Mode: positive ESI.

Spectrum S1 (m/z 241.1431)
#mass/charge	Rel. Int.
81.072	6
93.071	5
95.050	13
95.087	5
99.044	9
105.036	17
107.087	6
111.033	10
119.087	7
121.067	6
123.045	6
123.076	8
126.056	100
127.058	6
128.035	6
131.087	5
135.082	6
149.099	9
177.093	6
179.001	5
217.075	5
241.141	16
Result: Fragments with one fitting formula: 119.087 C9H11+, 107.087 C8H11+, 95.087 C7H11+, 81.072 C6H9+. Elutes at 2.7 min.

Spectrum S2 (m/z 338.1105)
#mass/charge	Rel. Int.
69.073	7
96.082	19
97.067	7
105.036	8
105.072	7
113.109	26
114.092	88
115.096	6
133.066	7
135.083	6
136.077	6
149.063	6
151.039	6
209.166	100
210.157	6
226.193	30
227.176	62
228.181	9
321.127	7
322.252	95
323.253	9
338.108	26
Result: Ion formula probably C18H18NaO5+. The selected precursor is its M+1 isotope peak. Elutes at 2.8 min.

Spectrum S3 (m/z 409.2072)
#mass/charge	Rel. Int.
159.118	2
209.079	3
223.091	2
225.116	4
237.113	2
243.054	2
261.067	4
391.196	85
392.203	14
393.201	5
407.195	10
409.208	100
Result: Ion formula probably C22H30N2NaO4+. This ion alone may not settle the call. Elutes at 2.7 min.

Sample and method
Source: Homo sapiens
MS platform: maXis
Preparation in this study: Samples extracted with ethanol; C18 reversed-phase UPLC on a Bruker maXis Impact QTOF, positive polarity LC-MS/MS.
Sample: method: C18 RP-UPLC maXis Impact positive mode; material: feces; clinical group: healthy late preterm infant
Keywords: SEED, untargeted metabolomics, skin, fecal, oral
